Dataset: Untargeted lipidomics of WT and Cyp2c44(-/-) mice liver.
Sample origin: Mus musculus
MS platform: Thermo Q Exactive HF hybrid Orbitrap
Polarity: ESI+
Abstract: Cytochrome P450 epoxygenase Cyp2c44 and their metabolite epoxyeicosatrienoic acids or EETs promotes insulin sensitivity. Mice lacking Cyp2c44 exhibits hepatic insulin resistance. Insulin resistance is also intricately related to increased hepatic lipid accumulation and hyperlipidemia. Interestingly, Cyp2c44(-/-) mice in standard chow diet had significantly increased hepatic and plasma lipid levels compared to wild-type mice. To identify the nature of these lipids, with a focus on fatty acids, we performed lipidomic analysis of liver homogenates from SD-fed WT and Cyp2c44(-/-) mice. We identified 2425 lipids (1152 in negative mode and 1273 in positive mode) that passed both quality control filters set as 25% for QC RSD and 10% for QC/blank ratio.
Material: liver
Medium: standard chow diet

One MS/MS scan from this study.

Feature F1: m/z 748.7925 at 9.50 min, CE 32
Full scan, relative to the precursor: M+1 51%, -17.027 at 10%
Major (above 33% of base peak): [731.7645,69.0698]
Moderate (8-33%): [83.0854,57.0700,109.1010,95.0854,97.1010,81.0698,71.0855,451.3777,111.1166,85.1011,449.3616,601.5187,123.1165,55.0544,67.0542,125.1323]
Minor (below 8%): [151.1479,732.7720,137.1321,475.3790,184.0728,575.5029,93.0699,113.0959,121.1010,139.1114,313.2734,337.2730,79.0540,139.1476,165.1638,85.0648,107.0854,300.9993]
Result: Losses from the precursor: NH3 to 731.7645. By mass alone: 151.1479 C11H19+, 137.1321 C10H17+, 125.1323 C9H17+, 111.1166 C8H15+, 109.1010 C8H13+, 97.1010 C7H13+, 95.0854 C7H11+, 85.1011 C6H13+, 83.0854 C6H11+, 81.0698 C6H9+, 71.0855 C5H11+, 69.0698 C5H9+, 67.0542 C5H7+, 57.0700 C4H9+, 55.0544 C4H7+. No formula scored well. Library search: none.
